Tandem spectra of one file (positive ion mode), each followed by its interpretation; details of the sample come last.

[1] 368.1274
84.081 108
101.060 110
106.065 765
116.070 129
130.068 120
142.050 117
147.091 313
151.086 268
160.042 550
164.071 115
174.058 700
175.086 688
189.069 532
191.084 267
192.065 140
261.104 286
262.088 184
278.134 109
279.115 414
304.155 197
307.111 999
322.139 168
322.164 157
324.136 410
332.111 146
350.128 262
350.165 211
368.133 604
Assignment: [M+H]+ of C16H21N3O5S; a weak lead is CC1(C)SC(C(NC(=O)C(N)c2ccccc2)C(=O)O)NC1C(=O)O or something close to it. Likely class: Carboxylic acids and derivatives. Estimated probability 0.51. Retention time: 2.3 min.
Assigned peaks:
84.081 C5H10N+
101.060 C5H9O2+
106.065 C7H8N+
116.070 C5H10NO2+
130.068 C6H12NS+
142.050 C6H8NO3+
147.091 C9H11N2+
151.086 C8H11N2O+
160.042 C6H10NO2S+
174.058 C7H12NO2S+
175.086 C10H11N2O+
192.065 C10H10NO3+
261.104 C14H17N2OS+
262.088 C14H16NO2S+
279.115 C14H19N2O2S+ (C2H3NO3 lost)
307.111 C15H19N2O3S+ (CH3NO2 lost)
322.139 C15H20N3O5+ (CH2S lost)
324.136 C15H22N3O3S+ (CO2 lost)
Structure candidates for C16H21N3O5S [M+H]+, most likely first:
CC1(C)SC(C(NC(=O)C(N)c2ccccc2)C(=O)O)NC1C(=O)O 0.38
CC(C)(S)C(N=CC(NC(=O)C(N)c1ccccc1)C(=O)O)C(=O)O (in silico) 0.03
not listed 0.59

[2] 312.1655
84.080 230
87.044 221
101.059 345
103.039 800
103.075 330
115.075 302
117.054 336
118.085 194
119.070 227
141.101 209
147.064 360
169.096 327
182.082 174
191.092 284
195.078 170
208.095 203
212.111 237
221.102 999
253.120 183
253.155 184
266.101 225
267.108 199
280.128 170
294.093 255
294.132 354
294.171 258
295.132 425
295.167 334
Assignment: Ion formula probably C12H26NO8+. A better scan would help confirm this. Estimated probability 0.77. Retention time: 2.3 min.
Assigned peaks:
87.044 C4H7O2+
101.059 C5H9O2+
103.039 C4H7O3+
103.075 C5H11O2+
115.075 C6H11O2+
117.054 C5H9O3+
119.070 C5H11O3+
147.064 C6H11O4+
208.095 C11H14NO3+
221.102 C9H17O6+ (C3H9NO2 lost)

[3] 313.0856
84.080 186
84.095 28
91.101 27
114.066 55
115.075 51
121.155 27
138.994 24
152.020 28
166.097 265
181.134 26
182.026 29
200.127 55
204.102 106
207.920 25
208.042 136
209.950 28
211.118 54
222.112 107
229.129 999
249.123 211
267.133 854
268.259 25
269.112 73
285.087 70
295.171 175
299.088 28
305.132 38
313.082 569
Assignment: The ion is C13H17N2O5S+. A better scan would help confirm this. Retention time: 2.7 min.

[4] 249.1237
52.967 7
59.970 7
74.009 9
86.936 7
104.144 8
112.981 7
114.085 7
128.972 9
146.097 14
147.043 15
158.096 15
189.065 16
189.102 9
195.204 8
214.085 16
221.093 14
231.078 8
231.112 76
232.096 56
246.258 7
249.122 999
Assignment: Ion formula probably C13H17N2O3+. Estimated probability 0.87. Retention time: 2.4 min.
Assigned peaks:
146.097 C10H12N+
147.043 C9H7O2+
158.096 C11H12N+ (C2H5NO3 lost)
189.065 C10H9N2O2+ (C3H8O lost)
189.102 C11H13N2O+ (C2H4O2 lost)
214.085 C13H12NO2+ (H2O + NH3 lost)
231.112 C13H15N2O2+ (H2O lost)
232.096 C13H14NO3+ (NH3 lost)
249.122 C13H17N2O3+ precursor
Structure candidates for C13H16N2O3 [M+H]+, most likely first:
3-(3-amino-1-ethyl-5-oxopyrrolidin-2-yl)benzoic acid, CCN1C(=O)CC(N)C1c1cccc(C(=O)O)c1 0.11
1-(4-carbamoylphenyl)-2-methylpyrrolidine-3-carboxylic acid, CC1C(C(=O)O)CCN1c1ccc(C(N)=O)cc1 0.04
1-(4-carbamoylphenyl)-4-methylpyrrolidine-3-carboxylic acid, CC1CN(c2ccc(C(N)=O)cc2)CC1C(=O)O 0.04
not listed 0.81

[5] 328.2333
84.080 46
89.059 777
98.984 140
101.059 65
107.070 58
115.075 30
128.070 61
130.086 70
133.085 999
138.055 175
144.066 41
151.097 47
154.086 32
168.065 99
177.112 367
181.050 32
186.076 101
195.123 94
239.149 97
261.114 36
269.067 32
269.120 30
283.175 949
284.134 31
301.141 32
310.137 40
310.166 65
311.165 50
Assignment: Likely formula C14H30O7 ([M+NH4]+, ion C14H34NO7+). Estimated probability 0.86. Retention time: 2.3 min.
Assigned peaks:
89.059 C4H9O2+
101.059 C5H9O2+
107.070 C4H11O3+
133.085 C6H13O3+
151.097 C6H15O4+
177.112 C8H17O4+
195.123 C8H19O5+
239.149 C10H23O6+ (C4H11NO lost)
283.175 C12H27O7+ (C2H7N lost)
Structure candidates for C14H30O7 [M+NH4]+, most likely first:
CCOCCOCCOCCOCCOCCOCCO 0.60
not listed 0.40

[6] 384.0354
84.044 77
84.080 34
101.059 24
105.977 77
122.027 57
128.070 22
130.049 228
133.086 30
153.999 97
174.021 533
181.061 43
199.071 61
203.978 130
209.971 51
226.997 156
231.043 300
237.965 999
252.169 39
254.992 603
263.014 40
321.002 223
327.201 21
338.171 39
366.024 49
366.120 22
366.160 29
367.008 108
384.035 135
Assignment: Ion formula probably C11H18N3O6S3+. Estimated probability 0.69. Retention time: 2.5 min.
Assigned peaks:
84.044 C4H6NO+
122.027 C3H8NO2S+
130.049 C5H8NO3+
153.999 C3H8NO2S2+
174.021 C6H8NO3S+
181.061 C8H9N2O3+
199.071 C8H11N2O4+
203.978 C6H6NO3S2+
226.997 C5H11N2O2S3+
231.043 C8H11N2O4S+
237.965 C6H8NO3S3+
254.992 C6H11N2O3S3+
263.014 C8H11N2O4S2+
321.002 C10H13N2O4S3+ (CH5NO2 lost)
367.008 C11H15N2O6S3+ (NH3 lost)
384.035 C11H18N3O6S3+ precursor
Structure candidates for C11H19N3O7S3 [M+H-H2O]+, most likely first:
NC(CCC(=O)NC(CSSSCC(N)C(=O)O)C(=O)O)C(=O)O (in silico) 0.09
NC(CSSSCC(N)C(=O)NC(CCC(=O)O)C(=O)O)C(=O)O (in silico) 0.08
not listed 0.83

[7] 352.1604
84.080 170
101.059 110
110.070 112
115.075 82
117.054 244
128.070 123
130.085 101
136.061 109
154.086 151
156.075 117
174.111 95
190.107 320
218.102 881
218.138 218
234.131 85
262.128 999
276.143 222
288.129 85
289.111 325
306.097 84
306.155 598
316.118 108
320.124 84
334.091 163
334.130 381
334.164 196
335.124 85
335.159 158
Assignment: Likely formula C14H25NO9 ([M+H]+, ion C14H26NO9+). Likely class: Carboxylic acids and derivatives. A better scan would help confirm this. Estimated probability 0.77. Retention time: 2.5 min.
Assigned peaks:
84.080 C5H10N+
101.059 C5H9O2+
115.075 C6H11O2+
117.054 C5H9O3+
128.070 C6H10NO2+
130.085 C6H12NO2+
154.086 C8H12NO2+
174.111 C8H16NO3+
190.107 C8H16NO4+
218.102 C9H16NO5+
218.138 C10H20NO4+
262.128 C11H20NO6+ (C3H6O3 lost)
276.143 C12H22NO6+ (C2H4O3 lost)

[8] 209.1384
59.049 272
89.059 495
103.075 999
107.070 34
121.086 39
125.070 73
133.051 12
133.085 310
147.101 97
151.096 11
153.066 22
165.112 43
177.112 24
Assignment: Likely COCCOCCOCCOCCO (C9H20O5, [M+H]+). Estimated probability 0.82. Retention time: 2.5 min.
Assigned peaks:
59.049 C3H7O+
89.059 C4H9O2+
103.075 C5H11O2+ from *CCOCCOC
133.085 C6H13O3+ (C3H8O2 lost)
147.101 C7H15O3+ from *CCOCCOCCOC
165.112 C7H17O4+ (C2H4O lost)
Structure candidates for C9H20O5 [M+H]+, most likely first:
COCCOCCOCCOCCO 0.82
not listed 0.18

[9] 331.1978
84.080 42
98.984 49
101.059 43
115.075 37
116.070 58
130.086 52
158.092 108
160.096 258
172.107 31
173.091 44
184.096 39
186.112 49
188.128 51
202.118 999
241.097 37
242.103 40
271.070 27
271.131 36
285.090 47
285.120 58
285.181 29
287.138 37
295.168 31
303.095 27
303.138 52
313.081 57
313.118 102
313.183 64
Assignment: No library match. Ranked ion formulas (unconfirmed): C14H27N4O5+ 0.82. The first would be C14H26N4O5 as [M+H]+. Under C14H27N4O5+: fragments: 202.118 C8H16N3O3+, 188.128 C9H18NO3+, 186.112 C9H16NO3+, 173.091 C7H13N2O3+, 160.096 C7H14NO3+, 158.092 C6H12N3O2+, 130.086 C6H12NO2+, 116.070 C5H10NO2+, 101.059 C5H9O2+, 84.080 C5H10N+. Retention time: 2.5 min.

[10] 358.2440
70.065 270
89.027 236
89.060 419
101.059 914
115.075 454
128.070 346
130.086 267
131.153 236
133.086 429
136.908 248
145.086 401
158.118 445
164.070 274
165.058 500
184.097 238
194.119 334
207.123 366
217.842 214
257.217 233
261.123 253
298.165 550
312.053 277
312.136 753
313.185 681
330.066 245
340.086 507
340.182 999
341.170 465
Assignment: Ion formula probably C15H36NO8+. A better scan would help confirm this. Retention time: 2.4 min.

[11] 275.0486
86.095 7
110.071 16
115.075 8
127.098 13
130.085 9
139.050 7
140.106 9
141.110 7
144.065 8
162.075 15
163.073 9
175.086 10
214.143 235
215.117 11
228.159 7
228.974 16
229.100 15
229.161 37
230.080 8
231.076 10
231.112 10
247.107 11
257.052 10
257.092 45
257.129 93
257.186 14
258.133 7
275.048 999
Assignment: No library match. No confident formula. Retention time: 2.5 min.

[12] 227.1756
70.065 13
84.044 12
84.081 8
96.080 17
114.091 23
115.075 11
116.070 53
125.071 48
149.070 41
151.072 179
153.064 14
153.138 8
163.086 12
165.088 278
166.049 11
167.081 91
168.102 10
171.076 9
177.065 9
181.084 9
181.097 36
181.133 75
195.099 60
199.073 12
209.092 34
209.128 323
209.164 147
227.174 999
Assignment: Ion formula probably C12H23N2O2+. Retention time: 2.3 min.

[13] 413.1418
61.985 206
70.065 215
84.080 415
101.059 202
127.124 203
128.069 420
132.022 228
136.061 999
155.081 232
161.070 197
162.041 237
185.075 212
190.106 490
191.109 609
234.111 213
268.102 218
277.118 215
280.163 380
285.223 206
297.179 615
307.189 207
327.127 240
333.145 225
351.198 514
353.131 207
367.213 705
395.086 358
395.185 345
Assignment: Likely N6-Threonylcarbamoyladenosine, CC(O)C(NC(=O)Nc1ncnc2c1ncn2C1OC(CO)C(O)C1O)C(=O)O (C15H20N6O8, [M+H]+). A better scan would help confirm this. Estimated probability 0.71. Retention time: 2.5 min.
Assigned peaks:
70.065 C4H8N+
84.080 C5H10N+
101.059 C5H9O2+
128.069 C6H10NO2+
155.081 C7H11N2O2+
161.070 C9H9N2O+
162.041 C6H4N5O+
185.075 C4H13N2O6+
190.106 C8H16NO4+
268.102 C9H18NO8+
280.163 C12H20N6O2+•
353.131 C14H19N5O6+•
Structure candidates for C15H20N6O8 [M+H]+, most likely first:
N6-Threonylcarbamoyladenosine, CC(O)C(NC(=O)Nc1ncnc2c1ncn2C1OC(CO)C(O)C1O)C(=O)O 0.71
CC(O)C(N)C(=O)OC(=O)Nc1ncnc2c1ncn2C1OC(CO)C(O)C1O 0.06
not listed 0.23

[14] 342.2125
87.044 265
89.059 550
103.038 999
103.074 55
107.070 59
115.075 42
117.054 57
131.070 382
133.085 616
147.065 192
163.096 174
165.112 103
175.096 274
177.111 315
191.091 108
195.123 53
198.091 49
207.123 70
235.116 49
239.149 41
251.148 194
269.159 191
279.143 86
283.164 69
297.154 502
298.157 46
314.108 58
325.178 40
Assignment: [M+NH4]+ of C14H28O8; a weak lead is CCOC(=O)COCCOCCOCCOCCOCCO or something close to it. Estimated probability 0.51. Retention time: 2.7 min.
Assigned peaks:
87.044 C4H7O2+
89.059 C4H9O2+
103.038 C4H7O3+
103.074 C5H11O2+
107.070 C4H11O3+
115.075 C6H11O2+
117.054 C5H9O3+
131.070 C6H11O3+
133.085 C6H13O3+
147.065 C6H11O4+
163.096 C7H15O4+
165.112 C7H17O4+
175.096 C8H15O4+
177.111 C8H17O4+
207.123 C9H19O5+
239.149 C10H23O6+
251.148 C11H23O6+ (C3H9NO2 lost)
269.159 C11H25O7+ (C3H7NO lost)
279.143 C12H23O7+ (C2H9NO lost)
297.154 C12H25O8+ (C2H7N lost)
Structure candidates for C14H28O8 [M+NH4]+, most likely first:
CCOC(=O)COCCOCCOCCOCCOCCO 0.42
not listed 0.58

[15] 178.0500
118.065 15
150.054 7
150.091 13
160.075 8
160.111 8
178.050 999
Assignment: Ion formula probably C9H8NO3+. May be an in-source fragment. Retention time: 2.3 min.

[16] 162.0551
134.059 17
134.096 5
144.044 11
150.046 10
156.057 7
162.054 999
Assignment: Likely formula C9H7NO2 ([M+H]+, ion C9H8NO2+). Estimated probability 0.73. Retention time: 2.5 min.
Assigned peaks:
134.059 C8H8NO+ (CO lost)
144.044 C9H6NO+ (H2O lost)
162.054 C9H8NO2+ precursor
Structure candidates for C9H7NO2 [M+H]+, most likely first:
2,8-Quinolinediol, O=c1ccc2cccc(O)c2[nH]1 0.19
quinoline-2,6-diol, Oc1ccc2nc(O)ccc2c1 0.06
Quinoline-4,8-diol, Oc1ccnc2c(O)cccc12 0.05
2,4-Quinolinediol, Oc1cc(O)c2ccccc2n1 0.04
Jineol, Oc1cnc2c(O)cccc2c1 0.04
not listed 0.62

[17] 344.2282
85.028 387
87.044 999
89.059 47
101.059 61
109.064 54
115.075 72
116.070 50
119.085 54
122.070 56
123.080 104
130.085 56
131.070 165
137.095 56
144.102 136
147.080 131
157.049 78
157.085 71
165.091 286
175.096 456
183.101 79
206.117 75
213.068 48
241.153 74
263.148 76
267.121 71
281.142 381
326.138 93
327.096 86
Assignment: [M+NH4]+ of C14H30O8; best candidate, uncertain: heptaethylene glycol, OCCOCCOCCOCCOCCOCCOCCO. A better scan would help confirm this. Estimated probability 0.57. Retention time: 2.4 min.
Assigned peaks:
85.028 C4H5O2+
87.044 C4H7O2+
89.059 C4H9O2+
101.059 C5H9O2+
109.064 C7H9O+
115.075 C6H11O2+
119.085 C9H11+
123.080 C8H11O+
131.070 C6H11O3+
137.095 C9H13O+
147.080 C10H11O+
157.049 C7H9O4+
157.085 C8H13O3+
165.091 C10H13O2+
175.096 C8H15O4+
183.101 C10H15O3+
263.148 C12H23O6+ (C2H11NO2 lost)
Structure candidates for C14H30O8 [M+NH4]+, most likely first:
heptaethylene glycol, OCCOCCOCCOCCOCCOCCOCCO 0.57
CCOC(O)COCCOCCOCCOCCOCCO 0.04
not listed 0.39

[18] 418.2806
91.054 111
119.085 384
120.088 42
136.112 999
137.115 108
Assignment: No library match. Ranked ion formulas (unconfirmed): C21H40NO7+ 0.43. Small ions: 136.112 C9H14N+, 119.085 C9H11+, 91.054 C7H7+. Retention time: 2.6 min.

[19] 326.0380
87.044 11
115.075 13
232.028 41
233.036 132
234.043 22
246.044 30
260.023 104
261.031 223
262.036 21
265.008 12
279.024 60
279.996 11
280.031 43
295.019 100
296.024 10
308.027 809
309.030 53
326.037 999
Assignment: Likely Urothion, CSc1c(C(O)CO)sc2nc3nc(N)[nH]c(=O)c3nc12 (C11H11N5O3S2, [M+H]+). Estimated probability 0.77. Retention time: 2.4 min.
Assigned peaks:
232.028 C9H6N5OS+ (C2H6O2S lost)
260.023 C10H6N5O2S+ (CH6OS lost)
261.031 C10H7N5O2S+•
280.031 C10H10N5OS2+ (CH2O2 lost)
295.019 C10H9N5O2S2+•
308.027 C11H10N5O2S2+ (H2O lost)
326.037 C11H12N5O3S2+ precursor
Structure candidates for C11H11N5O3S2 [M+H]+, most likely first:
Urothion, CSc1c(C(O)CO)sc2nc3nc(N)[nH]c(=O)c3nc12 0.77
not listed 0.23

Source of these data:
Source given for the study: environmental samples
Acquired on: LTQ Orbitrap Elite
Method: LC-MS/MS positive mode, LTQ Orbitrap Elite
Extract: PPL solid-phase extraction
Material: seawater or river water
Setting: river water (Tijuana River)
Site: Tijuana River
Latitude and longitude as deposited: 32.55 N, 117.08 W
Dataset: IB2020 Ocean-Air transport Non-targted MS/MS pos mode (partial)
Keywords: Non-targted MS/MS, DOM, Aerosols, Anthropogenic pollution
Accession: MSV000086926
